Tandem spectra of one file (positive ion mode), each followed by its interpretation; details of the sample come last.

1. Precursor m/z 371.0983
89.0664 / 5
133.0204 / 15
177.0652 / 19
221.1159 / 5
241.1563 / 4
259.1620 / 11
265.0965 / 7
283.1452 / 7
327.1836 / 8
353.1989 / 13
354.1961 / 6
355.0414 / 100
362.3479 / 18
Likely siloxane background ion. A better scan would help confirm this. (p = 0.93). RT = 4.3 min

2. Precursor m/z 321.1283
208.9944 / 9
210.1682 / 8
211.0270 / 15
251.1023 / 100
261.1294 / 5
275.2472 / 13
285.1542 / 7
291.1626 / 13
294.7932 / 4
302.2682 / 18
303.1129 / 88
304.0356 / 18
Tentative composition C15H22NaO6+. Much of the strong signal is not assigned to this ion. RT = 5.1 min

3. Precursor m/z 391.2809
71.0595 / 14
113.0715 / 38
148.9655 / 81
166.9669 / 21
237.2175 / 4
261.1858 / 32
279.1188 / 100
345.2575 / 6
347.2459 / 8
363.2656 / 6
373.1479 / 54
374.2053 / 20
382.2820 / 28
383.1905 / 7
Tentative composition C24H39O4+. A better scan would help confirm this. Much of the strong signal is not assigned to this ion. RT = 4.3 min

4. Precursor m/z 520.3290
133.0848 / 100 = C6H13O3+ (piece *CCOCCOCCO)
177.1105 / 25 = C8H17O4+ (piece *CCOCCOCCOCCO)
184.0725 / 5
[M+NH4]+ of C22H46O12, probably undecaethylene glycol, OCCOCCOCCOCCOCCOCCOCCOCCOCCOCCOCCO. Class: Organooxygen compounds. (p = 0.87). RT = 4.1 min.
Ranked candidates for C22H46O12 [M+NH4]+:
undecaethylene glycol, OCCOCCOCCOCCOCCOCCOCCOCCOCCOCCOCCO 0.87
other 0.13

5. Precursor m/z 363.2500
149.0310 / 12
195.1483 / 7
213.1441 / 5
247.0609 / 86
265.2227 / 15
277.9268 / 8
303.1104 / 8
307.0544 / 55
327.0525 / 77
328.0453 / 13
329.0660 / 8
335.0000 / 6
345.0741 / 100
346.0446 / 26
Tentative composition C22H35O4+. A better scan would help confirm this. Much of the strong signal is not assigned to this ion. RT = 4.4 min

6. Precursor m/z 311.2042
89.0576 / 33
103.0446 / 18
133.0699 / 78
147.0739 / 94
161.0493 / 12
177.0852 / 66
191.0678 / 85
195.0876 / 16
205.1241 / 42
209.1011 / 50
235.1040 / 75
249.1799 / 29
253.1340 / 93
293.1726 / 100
Tentative composition C14H31O7+. A better scan would help confirm this. Much of the strong signal is not assigned to this ion. RT = 4.4 min

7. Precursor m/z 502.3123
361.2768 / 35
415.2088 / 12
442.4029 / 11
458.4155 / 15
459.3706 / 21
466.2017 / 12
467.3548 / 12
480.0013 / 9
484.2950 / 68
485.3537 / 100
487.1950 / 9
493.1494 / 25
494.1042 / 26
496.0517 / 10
Tentative composition C29H44NO6+. A better scan would help confirm this. Much of the strong signal is not assigned to this ion. RT = 4.6 min

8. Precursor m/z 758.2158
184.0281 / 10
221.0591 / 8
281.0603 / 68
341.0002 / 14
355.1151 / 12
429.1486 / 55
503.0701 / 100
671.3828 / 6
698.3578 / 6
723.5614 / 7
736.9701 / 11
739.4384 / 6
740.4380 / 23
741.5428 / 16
Likely siloxane background ion. A better scan would help confirm this. (p = 0.93). RT = 4.9 min

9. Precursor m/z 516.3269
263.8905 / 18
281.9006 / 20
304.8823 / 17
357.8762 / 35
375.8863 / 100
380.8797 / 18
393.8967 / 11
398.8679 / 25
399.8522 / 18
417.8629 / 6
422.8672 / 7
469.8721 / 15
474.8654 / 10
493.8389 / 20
Tentative composition C30H46NO6+. The call may need more than this one scan. Much of the strong signal is not assigned to this ion. RT = 5.2 min

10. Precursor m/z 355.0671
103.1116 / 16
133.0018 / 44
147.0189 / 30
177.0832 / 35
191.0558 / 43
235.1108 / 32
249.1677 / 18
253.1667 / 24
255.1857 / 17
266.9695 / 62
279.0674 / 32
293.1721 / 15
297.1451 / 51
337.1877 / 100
Likely siloxane background ion. A better scan would help confirm this. (p = 0.93). RT = 4.3 min

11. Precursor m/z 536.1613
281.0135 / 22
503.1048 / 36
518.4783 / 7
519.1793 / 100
Likely siloxane background ion. A better scan would help confirm this. (p = 0.93). RT = 4.4 min

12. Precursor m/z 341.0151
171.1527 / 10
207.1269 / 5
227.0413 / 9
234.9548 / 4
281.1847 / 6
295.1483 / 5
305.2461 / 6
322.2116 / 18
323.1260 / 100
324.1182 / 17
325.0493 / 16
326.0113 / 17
Likely inorganic or metal-containing ion. A better scan would help confirm this. (p = 0.78). RT = 3.8 min

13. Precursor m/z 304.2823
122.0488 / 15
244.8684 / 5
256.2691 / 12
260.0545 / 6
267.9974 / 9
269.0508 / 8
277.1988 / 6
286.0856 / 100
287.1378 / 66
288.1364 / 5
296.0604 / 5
The ion is C17H38NO3+. A better scan would help confirm this. Much of the strong signal is not assigned to this ion. RT = 3.7 min

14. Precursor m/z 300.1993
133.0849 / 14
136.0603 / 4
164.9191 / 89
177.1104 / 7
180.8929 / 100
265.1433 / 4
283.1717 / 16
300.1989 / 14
The ion is C12H30NO7+. Much of the strong signal is not assigned to this ion. RT = 4.9 min

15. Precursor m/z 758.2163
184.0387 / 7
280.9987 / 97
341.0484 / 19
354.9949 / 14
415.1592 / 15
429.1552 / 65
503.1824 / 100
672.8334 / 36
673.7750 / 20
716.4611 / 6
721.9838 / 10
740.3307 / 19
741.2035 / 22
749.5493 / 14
Likely siloxane background ion. A better scan would help confirm this. (p = 0.93). RT = 3.8 min

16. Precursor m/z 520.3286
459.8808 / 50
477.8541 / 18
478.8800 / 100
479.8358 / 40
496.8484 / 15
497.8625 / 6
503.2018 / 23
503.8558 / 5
Tentative composition C22H50NO12+. A better scan would help confirm this. Much of the strong signal is not assigned to this ion. RT = 5.2 min

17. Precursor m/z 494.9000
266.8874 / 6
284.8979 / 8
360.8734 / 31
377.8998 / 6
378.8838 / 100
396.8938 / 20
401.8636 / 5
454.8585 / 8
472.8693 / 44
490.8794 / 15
Likely inorganic or metal-containing ion. (p = 0.80). RT = 5.3 min

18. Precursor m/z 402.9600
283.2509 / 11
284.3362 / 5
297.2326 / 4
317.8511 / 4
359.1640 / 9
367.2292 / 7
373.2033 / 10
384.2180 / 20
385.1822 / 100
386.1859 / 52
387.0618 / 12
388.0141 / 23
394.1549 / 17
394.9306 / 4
Likely inorganic or metal-containing ion. A better scan would help confirm this. (p = 0.78). RT = 4.0 min

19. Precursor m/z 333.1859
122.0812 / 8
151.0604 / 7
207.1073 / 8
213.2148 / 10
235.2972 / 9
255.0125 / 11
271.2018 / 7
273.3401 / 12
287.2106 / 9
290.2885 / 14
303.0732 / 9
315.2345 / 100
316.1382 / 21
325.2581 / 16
Tentative composition C14H30NaO7+. This ion alone may not settle the call. RT = 4.5 min

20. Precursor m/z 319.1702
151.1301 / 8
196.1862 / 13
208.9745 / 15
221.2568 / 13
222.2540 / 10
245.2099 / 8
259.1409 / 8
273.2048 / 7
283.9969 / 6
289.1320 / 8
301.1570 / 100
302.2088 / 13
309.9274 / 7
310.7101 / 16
Tentative composition C13H28NaO7+. This ion alone may not settle the call. RT = 4.2 min

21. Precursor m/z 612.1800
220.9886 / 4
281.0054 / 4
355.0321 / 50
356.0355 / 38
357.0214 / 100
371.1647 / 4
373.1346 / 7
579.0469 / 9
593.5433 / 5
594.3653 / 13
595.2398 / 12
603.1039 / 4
Likely siloxane background ion. A better scan would help confirm this. (p = 0.93). RT = 4.0 min

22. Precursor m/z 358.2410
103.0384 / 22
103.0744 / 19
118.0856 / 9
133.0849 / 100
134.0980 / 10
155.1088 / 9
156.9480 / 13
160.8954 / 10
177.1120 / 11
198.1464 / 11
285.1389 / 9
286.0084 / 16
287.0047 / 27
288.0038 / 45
Low-mass fragments fit 133.0849 C6H13O3+, 118.0856 C5H12NO2+, 103.0744 C5H11O2+, 103.0384 C4H7O3+. Commonly read as 133.0849 (polyethylene glycol unit), though other structures fit. RT = 4.1 min

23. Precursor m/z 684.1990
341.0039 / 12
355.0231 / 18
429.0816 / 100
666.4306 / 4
Likely siloxane background ion. A better scan would help confirm this. (p = 0.93). RT = 3.7 min

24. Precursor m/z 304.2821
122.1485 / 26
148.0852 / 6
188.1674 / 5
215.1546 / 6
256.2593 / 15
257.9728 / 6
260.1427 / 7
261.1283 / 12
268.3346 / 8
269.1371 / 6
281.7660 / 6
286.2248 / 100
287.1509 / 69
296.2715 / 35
The ion is C17H38NO3+. A better scan would help confirm this. Much of the strong signal is not assigned to this ion. RT = 4.8 min

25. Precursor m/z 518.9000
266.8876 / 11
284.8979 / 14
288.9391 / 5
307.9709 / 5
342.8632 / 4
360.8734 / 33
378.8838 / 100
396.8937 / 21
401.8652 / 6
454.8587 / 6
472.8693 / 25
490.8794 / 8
Likely inorganic or metal-containing ion. (p = 0.80). RT = 5.3 min

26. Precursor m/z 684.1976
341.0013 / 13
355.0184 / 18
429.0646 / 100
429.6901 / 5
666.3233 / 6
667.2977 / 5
Likely siloxane background ion. A better scan would help confirm this. (p = 0.93). RT = 4.7 min

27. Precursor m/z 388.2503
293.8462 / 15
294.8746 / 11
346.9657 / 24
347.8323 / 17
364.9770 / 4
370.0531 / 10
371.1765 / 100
The ion is C16H38NO9+. A better scan would help confirm this. Much of the strong signal is not assigned to this ion. RT = 5.2 min

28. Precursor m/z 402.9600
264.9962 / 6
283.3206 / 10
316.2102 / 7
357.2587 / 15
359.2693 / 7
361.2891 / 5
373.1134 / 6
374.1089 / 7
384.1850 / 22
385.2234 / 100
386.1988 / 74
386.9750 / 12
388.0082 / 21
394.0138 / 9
Likely inorganic or metal-containing ion. A better scan would help confirm this. (p = 0.78). RT = 5.1 min

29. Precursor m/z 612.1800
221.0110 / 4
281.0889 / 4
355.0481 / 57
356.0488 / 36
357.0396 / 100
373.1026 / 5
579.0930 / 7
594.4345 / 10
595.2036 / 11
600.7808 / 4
Likely siloxane background ion. A better scan would help confirm this. (p = 0.93). RT = 5.0 min

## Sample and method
Organism: Homo sapiens
Instrument: LTQ Orbitrap Velos
Preparation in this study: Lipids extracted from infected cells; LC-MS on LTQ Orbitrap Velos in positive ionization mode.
Sample: material: cells; method: lipidomics, positive ionization, LTQ Orbitrap Velos; dose: MOI 5; treatment: icSARS-CoV delta ORF6 mutant infection; time: 72 h post-infection; strain: 2B4
Data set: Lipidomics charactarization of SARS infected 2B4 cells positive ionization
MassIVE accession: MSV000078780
